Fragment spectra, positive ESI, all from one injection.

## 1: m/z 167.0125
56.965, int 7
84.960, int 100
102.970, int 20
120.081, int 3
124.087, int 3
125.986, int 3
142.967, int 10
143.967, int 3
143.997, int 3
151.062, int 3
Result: Reads as calcium adduct ion (CaC5H7N2O2+). Estimated probability 0.86. RT = 189 s

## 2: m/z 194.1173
58.065, int 17 [C3H8N+]
107.049, int 3 [C7H7O+ (loss of C4H9NO)]
135.044, int 58 [C8H7O2+ (loss of C3H9N)]
136.047, int 2
194.117, int 100 [precursor]
Result: Tentatively (4-carboxyphenyl)methyl-trimethylazanium, C[N+](C)(C)Cc1ccc(C(=O)O)cc1 (C11H16NO2, [M]+). Estimated probability 0.58. RT = 190 s.
Possible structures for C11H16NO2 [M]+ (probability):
- (4-carboxyphenyl)methyl-trimethylazanium, C[N+](C)(C)Cc1ccc(C(=O)O)cc1: 0.58
- (3-carboxyphenyl)methyl-trimethylazanium, C[N+](C)(C)Cc1cccc(C(=O)O)c1: 0.06
- other: 0.36

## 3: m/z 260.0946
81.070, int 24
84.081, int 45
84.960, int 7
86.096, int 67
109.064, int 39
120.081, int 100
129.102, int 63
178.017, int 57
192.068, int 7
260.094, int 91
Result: Small ions: 120.081 C8H10N+, 109.064 C7H9O+, 86.096 C5H12N+, 84.081 C5H10N+, 81.070 C6H9+. Often a marker: 120.081 (phenylalanine immonium), 86.096 (leucine or isoleucine immonium), 84.081 (lysine or pipecolate immonium); isomers are possible. RT = 189 s

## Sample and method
Species: Mus musculus
MS platform: Q Exactive
Preparation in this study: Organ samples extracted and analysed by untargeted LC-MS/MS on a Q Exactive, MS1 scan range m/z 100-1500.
Sex: female
Study: ABX 3D Mouse Plates 22-28
